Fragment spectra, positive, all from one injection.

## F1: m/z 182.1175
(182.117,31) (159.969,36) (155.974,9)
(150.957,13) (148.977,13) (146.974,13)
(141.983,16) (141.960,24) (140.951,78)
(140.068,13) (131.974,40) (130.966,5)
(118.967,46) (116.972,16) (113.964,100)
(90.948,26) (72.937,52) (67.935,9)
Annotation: Ion formula probably C10H16NO2+. Some main peaks are unassigned, so the spectrum may be mixed. Retention time: 6.6 min.

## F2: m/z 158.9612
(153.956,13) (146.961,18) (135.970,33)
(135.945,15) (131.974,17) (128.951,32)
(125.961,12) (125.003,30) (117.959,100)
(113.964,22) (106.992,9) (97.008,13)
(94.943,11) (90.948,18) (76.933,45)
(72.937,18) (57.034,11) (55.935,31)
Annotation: Likely inorganic or metal-containing ion. (p = 0.80). Retention time: 6.6 min.

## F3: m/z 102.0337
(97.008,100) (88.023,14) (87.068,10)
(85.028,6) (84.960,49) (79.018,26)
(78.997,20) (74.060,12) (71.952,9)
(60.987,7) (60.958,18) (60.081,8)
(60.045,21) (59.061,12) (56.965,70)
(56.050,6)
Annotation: Unknown. Retention time: 6.6 min.

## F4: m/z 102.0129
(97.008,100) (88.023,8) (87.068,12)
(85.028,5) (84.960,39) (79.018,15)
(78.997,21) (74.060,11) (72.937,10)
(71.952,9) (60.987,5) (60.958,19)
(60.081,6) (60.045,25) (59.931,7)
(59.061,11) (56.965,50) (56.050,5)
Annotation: Likely inorganic or metal-containing ion. (p = 0.80). Retention time: 6.6 min.

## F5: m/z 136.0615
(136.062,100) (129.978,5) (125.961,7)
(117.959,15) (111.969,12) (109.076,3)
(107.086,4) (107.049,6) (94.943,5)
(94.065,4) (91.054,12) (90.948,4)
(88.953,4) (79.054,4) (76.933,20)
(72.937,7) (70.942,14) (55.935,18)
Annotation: Ion formula probably C5H6N5+. Retention time: 6.6 min.

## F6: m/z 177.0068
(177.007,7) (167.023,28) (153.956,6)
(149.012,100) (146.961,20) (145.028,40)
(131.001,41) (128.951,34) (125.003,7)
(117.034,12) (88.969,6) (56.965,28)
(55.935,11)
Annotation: Reads as iron adduct ion (FeC2H9N4O2+). (p = 0.84). Retention time: 6.7 min.

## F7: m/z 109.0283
(109.028,35)[precursor] (96.009,6) (90.948,12)
(87.004,51) (82.065,15) (81.070,11)
(81.034,100)[C5H5O+] (80.050,12) (72.937,19)
(67.054,22) (53.039,56)[C4H5+]
Annotation: Ion formula probably C6H5O2+. The call may need more than this one scan. (p = 0.83). Retention time: 6.8 min.
Ranked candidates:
  5-Hydroxymethyl-2-furancarboxaldehyde, O=Cc1ccc(CO)o1 as [M+H-H2O]+ 0.39
  1,4-benzoquinone, O=C1C=CC(=O)C=C1 as [M+H]+ 0.03
  something else 0.58

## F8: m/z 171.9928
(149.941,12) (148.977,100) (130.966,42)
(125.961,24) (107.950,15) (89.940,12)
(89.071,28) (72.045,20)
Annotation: Likely inorganic or metal-containing ion. (p = 0.80). Retention time: 6.9 min.

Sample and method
Mass spectrometer: Q Exactive
Run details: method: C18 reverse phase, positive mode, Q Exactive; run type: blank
Data set: ONR Primary - Stool
